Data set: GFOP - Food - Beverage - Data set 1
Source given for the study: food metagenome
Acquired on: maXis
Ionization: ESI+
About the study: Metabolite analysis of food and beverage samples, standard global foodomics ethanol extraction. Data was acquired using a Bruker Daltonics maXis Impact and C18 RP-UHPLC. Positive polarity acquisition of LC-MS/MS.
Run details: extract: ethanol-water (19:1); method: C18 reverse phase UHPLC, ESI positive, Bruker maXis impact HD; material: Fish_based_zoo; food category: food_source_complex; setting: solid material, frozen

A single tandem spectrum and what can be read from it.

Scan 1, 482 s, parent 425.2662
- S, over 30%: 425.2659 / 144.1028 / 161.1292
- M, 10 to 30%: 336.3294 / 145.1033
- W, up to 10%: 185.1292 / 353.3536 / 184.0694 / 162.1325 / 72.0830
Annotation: Best ion formula, uncertain: C25H38NaO4+. This ion alone may not settle the call.
